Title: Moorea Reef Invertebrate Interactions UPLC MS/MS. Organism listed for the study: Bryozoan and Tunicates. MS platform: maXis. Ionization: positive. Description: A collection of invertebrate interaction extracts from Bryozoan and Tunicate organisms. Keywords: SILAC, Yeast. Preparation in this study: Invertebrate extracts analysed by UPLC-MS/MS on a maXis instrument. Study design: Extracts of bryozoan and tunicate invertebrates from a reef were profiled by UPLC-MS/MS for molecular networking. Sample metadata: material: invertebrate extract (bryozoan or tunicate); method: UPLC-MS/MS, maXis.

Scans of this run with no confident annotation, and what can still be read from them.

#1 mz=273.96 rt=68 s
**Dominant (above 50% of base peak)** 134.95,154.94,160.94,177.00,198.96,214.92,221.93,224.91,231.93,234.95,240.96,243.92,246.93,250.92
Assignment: Likely inorganic or metal-containing ion.

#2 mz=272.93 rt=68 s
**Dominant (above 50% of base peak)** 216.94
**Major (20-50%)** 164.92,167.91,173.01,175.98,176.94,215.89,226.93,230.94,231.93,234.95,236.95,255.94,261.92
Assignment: Likely inorganic or metal-containing ion.

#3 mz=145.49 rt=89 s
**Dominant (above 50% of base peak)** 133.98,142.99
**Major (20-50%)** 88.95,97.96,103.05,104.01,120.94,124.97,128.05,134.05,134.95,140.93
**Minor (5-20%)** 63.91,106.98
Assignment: Likely inorganic or metal-containing ion. A better scan would help confirm this.

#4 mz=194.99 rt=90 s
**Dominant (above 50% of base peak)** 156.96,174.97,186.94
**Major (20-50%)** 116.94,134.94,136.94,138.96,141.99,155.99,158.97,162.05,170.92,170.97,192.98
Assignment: Likely inorganic or metal-containing ion.

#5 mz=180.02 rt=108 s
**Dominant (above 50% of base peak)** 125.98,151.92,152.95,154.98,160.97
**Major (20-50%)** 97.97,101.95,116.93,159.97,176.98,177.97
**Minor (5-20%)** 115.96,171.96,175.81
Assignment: Likely inorganic or metal-containing ion.

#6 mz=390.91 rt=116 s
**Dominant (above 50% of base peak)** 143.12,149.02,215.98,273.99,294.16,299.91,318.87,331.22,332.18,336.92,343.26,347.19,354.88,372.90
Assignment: Likely inorganic or metal-containing ion.

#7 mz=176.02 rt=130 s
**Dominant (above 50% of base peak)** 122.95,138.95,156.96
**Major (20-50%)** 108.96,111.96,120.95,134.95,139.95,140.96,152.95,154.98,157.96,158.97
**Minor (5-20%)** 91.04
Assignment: Likely inorganic or metal-containing ion.

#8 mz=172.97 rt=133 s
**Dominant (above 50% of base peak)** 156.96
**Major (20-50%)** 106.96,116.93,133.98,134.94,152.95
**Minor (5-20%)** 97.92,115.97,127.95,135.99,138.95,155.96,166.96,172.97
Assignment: Likely inorganic or metal-containing ion.
